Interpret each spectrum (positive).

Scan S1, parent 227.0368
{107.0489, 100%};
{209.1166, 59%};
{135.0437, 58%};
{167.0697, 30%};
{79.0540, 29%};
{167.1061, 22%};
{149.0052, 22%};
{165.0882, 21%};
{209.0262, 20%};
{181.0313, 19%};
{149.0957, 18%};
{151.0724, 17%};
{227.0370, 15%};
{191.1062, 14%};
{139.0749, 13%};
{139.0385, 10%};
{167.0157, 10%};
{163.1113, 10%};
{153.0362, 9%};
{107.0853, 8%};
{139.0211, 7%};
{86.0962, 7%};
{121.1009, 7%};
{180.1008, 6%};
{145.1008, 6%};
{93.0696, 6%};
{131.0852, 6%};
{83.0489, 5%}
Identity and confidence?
Neutral losses: H2O to 209.0262, CH2O2 to 181.0313. Tentative composition C10H11O4S+. (p = 0.56). Eluted at 175 s.
Possible structures for C10H10O4S [M+H]+ (probability): 11% 2-(1-hydroxy-2-oxo-2-phenylethyl)sulfanylacetic acid, O=C(O)CSC(O)C(=O)c1ccccc1 | 89% something else

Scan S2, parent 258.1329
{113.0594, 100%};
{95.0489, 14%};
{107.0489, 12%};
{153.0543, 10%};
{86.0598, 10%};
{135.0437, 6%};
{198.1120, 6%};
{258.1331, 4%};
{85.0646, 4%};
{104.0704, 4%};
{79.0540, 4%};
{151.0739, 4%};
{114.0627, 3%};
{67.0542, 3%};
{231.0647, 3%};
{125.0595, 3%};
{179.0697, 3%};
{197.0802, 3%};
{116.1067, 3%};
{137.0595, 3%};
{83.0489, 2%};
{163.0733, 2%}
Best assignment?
Tentative composition C12H20NO5+. (p = 0.58). Eluted at 176 s.

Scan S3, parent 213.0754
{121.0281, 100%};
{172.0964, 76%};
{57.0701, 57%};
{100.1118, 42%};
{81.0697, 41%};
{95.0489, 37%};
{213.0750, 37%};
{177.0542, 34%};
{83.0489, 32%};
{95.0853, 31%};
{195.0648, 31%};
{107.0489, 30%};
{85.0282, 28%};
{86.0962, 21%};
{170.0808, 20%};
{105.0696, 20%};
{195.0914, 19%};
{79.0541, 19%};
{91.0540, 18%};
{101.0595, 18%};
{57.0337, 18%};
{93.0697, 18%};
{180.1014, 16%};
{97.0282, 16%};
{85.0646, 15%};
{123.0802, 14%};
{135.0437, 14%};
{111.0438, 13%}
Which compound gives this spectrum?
Neutral losses: H2O to 195.0648, 2 H2O to 177.0542. Fragments with one fitting formula: 95.0489 C6H7O+, 81.0697 C6H9+, 57.0701 C4H9+. No confident formula. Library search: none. Eluted at 175 s.

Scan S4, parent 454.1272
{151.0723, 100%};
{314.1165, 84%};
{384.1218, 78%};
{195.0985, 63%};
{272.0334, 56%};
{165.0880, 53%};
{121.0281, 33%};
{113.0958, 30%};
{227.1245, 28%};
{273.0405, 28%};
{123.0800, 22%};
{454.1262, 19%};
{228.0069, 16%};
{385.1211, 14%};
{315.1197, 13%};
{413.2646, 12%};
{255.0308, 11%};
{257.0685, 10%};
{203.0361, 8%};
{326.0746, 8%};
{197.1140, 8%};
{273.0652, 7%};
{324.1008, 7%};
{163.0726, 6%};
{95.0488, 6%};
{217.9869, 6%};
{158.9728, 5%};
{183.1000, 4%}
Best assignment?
Fragments with one fitting formula: 123.0800 C8H11O+, 113.0958 C7H13O+, 95.0488 C6H7O+. No confident formula. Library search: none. Eluted at 172 s.

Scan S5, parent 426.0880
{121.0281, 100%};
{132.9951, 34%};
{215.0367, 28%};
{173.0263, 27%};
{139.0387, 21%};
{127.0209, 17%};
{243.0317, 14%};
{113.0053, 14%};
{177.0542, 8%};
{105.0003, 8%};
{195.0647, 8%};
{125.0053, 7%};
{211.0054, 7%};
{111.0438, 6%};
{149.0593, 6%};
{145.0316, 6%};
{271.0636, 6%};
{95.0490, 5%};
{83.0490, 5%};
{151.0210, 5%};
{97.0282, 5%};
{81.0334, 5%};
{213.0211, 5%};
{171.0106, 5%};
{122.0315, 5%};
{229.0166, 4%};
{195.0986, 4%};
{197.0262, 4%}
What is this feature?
Likely formula C15H20O9S2 ([M+NH4]+, ion C15H24NO9S2+). (p = 0.81). Eluted at 174 s.

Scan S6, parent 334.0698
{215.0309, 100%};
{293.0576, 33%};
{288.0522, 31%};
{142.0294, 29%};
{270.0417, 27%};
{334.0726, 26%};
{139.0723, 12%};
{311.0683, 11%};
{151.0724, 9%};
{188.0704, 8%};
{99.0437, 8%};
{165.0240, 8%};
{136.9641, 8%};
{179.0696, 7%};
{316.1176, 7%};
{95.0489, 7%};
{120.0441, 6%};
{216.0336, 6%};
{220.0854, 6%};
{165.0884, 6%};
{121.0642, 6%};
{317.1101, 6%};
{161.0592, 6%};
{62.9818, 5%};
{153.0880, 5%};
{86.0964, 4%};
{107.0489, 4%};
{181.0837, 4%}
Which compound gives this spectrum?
Fragments with one fitting formula: 121.0642 C8H9O+, 99.0437 C5H7O2+, 95.0489 C6H7O+. No confident formula. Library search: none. Eluted at 172 s.

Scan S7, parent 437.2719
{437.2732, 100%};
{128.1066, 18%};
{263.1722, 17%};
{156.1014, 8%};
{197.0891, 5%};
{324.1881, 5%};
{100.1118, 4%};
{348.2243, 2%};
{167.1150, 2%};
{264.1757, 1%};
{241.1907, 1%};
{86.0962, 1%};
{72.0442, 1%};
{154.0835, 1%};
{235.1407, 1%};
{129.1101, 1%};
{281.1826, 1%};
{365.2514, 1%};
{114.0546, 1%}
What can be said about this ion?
Tentative composition C20H38N4NaO5+. (p = 0.69). Eluted at 172 s.

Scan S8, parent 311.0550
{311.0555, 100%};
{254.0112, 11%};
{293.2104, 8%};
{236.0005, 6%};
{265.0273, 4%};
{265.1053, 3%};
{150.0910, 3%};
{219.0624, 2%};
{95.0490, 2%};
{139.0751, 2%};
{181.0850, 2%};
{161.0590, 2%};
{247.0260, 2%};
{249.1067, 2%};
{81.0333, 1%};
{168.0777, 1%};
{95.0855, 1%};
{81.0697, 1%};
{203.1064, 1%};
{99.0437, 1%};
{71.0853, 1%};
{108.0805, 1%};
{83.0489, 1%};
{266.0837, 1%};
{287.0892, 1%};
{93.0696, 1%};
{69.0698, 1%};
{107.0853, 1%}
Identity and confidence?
Tentative composition C12H16NaO6S+. Another ion of the same compound would help confirm this. Eluted at 174 s.

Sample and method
Source: Alternaria
Acquired on: Q Exactive
Preparation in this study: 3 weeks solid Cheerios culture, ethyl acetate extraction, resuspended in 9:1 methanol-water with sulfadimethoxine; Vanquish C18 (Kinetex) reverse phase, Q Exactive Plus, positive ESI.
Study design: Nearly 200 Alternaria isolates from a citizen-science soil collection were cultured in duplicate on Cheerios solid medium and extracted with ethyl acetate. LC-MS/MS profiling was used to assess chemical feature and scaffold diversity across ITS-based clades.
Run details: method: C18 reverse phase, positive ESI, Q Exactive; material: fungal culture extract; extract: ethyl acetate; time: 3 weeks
Data set: Chemical and Genetic Fungal Diversity
